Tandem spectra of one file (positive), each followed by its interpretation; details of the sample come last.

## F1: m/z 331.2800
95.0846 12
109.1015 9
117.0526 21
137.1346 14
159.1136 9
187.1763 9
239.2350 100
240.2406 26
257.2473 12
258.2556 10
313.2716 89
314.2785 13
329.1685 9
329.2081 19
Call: A weak lead: MG 16:0, C19H38O4, [M+H]+. Estimated probability 0.58. tR 6.0 min.
Fragment ions: m/z 313.2716 C19H37O3+ | m/z 257.2473 C16H33O2+ | m/z 239.2350 C16H31O+ | m/z 109.1015 C8H13+ | m/z 95.0846 C7H11+

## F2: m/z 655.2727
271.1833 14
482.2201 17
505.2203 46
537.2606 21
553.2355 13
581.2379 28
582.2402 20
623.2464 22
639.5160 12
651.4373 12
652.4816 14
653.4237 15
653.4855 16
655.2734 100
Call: Ion formula probably C33H44NaO12+. tR 9.1 min.

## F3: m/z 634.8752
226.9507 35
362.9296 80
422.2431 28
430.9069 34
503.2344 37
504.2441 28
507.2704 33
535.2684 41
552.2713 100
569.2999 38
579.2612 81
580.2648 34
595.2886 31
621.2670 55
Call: Reads as inorganic or metal-containing ion. This scan alone may not settle the call. Estimated probability 0.65. tR 9.3 min.

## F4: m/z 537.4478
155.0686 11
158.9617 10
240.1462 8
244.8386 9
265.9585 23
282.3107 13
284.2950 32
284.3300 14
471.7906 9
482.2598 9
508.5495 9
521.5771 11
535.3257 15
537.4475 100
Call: Ion formula probably C33H61O5+. This scan alone may not settle the call. tR 10.9 min.

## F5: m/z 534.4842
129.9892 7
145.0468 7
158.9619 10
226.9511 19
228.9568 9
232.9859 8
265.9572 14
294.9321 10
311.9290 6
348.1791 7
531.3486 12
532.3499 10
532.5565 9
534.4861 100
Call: Ion formula probably C34H64NO3+. This scan alone may not settle the call. tR 12.0 min.

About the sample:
Species: Cyanobacteria
Mass spectrometer: maXis
Preparation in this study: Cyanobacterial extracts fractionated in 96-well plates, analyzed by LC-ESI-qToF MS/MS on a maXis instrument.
Sample metadata: method: LC-ESI-qToF MS/MS, maXis
Study: Cyanobacteria
